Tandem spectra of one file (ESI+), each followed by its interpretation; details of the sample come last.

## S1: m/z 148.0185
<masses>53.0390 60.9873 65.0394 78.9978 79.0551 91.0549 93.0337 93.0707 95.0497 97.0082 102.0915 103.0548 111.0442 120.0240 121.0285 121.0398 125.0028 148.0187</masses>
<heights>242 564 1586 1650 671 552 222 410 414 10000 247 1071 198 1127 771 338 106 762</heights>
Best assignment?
Ion formula probably C11H2N+. May be an in-source fragment. tR 162 s.

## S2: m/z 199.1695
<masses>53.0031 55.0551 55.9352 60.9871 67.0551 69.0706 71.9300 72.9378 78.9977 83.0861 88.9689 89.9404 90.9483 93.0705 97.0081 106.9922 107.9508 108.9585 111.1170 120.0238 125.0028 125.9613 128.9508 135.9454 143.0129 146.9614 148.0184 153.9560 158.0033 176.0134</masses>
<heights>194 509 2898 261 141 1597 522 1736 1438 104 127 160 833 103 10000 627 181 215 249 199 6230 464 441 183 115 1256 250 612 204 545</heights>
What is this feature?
Ion formula probably C12H23O2+. Another ion of the same compound would help confirm this. Some main peaks are unassigned, so the spectrum may be mixed. tR 133 s.

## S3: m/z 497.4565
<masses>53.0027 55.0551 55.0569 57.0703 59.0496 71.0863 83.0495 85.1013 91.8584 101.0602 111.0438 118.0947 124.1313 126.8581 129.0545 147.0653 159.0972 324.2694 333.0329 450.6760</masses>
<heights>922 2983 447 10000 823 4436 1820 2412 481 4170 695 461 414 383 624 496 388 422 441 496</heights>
<assignment>"C3HO+" "C4H7+" "" "C4H9+" "C3H7O+" "C5H11+" "C5H7O+" "C6H13+" "" "C5H9O2+" "C6H7O2+" "" "" "" "C6H9O3+" "C6H11O4+" "" "" "" ""</assignment>
Which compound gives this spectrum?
Ion formula probably C31H61O4+. Likely class: Fatty Acyls. tR 171 s.

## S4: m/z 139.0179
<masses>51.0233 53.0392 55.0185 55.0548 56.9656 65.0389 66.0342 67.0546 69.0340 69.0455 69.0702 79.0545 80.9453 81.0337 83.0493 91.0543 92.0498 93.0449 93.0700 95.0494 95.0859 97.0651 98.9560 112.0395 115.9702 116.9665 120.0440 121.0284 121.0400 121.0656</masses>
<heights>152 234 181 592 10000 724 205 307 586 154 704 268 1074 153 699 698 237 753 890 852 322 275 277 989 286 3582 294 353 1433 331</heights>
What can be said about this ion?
Fragments with one fitting formula: 65.0389 C5H5+, 55.0548 C4H7+. No formula scored well. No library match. tR 164 s.

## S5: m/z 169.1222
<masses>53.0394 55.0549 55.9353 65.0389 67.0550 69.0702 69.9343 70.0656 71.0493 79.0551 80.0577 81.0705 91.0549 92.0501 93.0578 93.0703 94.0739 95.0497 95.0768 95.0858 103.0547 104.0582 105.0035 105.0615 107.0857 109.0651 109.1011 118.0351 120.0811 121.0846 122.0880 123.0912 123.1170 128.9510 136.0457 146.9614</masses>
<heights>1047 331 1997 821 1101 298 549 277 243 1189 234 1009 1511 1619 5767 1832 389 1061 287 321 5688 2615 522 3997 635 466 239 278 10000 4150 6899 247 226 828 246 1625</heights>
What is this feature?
Fragments with one fitting formula: 107.0857 C8H11+, 95.0497 C6H7O+, 93.0703 C7H9+, 81.0705 C6H9+, 65.0389 C5H5+. No formula scored well. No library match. tR 161 s.

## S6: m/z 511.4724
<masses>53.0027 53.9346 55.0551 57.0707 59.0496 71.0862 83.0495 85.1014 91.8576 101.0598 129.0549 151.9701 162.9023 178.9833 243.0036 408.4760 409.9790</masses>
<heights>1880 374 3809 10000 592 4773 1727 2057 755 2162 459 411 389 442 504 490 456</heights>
<assignment>"C3HO+" "" "C4H7+" "C4H9+" "C3H7O+" "C5H11+" "C5H7O+" "C6H13+" "" "C5H9O2+" "C6H9O3+" "" "" "" "" "" ""</assignment>
What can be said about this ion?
Ion formula probably C32H63O4+. Likely class: Fatty Acyls. tR 114 s.

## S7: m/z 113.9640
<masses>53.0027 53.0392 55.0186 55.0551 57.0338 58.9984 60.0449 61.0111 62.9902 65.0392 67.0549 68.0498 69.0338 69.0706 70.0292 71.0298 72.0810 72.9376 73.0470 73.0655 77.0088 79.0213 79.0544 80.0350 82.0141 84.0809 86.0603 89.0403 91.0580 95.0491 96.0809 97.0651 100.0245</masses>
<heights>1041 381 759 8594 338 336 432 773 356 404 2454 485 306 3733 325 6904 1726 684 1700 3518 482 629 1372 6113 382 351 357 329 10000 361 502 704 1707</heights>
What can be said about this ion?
No formula scored well. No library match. tR 167 s.

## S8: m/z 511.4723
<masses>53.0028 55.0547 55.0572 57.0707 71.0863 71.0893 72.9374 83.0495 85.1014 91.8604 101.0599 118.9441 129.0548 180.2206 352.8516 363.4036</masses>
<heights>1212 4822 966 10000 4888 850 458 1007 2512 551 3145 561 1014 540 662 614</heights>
<assignment>"C3HO+" "C4H7+" "" "C4H9+" "C5H11+" "" "" "C5H7O+" "C6H13+" "" "C5H9O2+" "" "C6H9O3+" "" "" ""</assignment>
Annotation?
Ion formula probably C32H63O4+. Likely class: Fatty Acyls. tR 171 s.

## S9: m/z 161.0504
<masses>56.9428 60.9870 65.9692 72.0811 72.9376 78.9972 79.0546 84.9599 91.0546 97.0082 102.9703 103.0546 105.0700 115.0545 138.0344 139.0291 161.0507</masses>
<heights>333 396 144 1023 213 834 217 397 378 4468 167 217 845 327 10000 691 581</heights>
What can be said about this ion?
No formula scored well. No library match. tR 162 s.

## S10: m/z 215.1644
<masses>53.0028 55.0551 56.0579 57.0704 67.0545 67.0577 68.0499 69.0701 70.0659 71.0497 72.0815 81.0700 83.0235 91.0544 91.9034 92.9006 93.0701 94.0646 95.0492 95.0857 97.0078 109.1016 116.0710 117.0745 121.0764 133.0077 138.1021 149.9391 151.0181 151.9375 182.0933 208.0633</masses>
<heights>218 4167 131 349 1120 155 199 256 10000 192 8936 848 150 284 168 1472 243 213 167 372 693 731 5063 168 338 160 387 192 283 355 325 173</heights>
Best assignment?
Fragments with one fitting formula: 109.1016 C8H13+, 81.0700 C6H9+, 67.0545 C5H7+. No formula scored well. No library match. tR 134 s.

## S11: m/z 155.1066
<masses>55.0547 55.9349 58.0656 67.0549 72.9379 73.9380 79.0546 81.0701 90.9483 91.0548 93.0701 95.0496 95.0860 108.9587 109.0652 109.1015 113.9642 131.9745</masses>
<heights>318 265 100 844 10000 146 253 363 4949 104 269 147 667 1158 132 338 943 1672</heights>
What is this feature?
Ion C9H15O2+, likely [M+H]+ of C9H14O2; structure open. Some main peaks are unassigned, so the spectrum may be mixed. tR 164 s.

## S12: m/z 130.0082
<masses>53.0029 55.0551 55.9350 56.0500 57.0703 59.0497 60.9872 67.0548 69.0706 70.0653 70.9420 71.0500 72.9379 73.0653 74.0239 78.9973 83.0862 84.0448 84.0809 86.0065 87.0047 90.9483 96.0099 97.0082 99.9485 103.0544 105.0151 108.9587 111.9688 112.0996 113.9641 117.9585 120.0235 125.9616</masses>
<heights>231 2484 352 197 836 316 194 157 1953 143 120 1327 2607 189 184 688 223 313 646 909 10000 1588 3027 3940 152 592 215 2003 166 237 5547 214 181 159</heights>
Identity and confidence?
No formula scored well. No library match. tR 127 s.

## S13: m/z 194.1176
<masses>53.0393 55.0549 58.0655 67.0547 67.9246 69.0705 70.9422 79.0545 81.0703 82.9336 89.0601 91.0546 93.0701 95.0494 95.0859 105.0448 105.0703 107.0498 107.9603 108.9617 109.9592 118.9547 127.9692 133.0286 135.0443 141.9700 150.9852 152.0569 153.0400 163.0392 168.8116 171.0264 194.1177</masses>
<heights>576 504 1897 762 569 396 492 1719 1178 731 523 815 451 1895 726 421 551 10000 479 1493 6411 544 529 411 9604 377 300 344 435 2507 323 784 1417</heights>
<assignment>"C4H5+" "C4H7+" "C3H8N+" "C5H7+" "" "" "" "C6H7+" "C6H9+" "" "" "C7H7+" "C7H9+" "C6H7O+" "C7H11+" "" "C8H9+" "C7H7O+" "" "" "" "" "" "" "C8H7O2+" "" "" "" "" "" "" "" "C11H16NO2+ precursor"</assignment>
What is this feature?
Ion C11H16NO2+, likely [M+H]+ of C11H15NO2; structure open. tR 164 s.

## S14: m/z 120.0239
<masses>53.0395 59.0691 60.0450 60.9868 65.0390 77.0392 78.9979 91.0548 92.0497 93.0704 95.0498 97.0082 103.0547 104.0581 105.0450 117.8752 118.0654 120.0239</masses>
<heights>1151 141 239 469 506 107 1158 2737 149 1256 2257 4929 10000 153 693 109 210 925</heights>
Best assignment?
No formula scored well. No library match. tR 166 s.

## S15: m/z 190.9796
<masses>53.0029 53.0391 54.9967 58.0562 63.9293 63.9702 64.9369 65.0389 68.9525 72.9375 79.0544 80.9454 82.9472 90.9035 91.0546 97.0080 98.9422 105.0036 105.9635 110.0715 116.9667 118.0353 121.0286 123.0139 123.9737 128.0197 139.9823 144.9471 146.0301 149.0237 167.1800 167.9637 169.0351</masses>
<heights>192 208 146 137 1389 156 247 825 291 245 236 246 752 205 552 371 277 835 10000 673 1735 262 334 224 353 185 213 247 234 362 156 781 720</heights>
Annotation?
Probably not a sample metabolite as such: calcium adduct ion, CaC3H7N2O3S+. tR 127 s.

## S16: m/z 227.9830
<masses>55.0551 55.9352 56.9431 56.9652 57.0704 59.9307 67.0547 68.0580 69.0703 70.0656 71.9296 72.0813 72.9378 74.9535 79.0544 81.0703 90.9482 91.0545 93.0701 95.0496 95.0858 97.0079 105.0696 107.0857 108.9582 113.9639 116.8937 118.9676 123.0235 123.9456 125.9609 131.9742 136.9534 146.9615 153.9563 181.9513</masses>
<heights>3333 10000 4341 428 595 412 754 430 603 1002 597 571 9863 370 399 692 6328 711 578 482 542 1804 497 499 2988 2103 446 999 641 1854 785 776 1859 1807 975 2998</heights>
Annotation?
Likely inorganic or metal-containing ion. tR 134 s.

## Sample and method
Acquired on: Thermo-Fisher Q-Orbitrap MS/MS
Preparation in this study: UHPLC-Q-Exactive Orbitrap MS/MS of Chinese medicine extracts.
Dataset: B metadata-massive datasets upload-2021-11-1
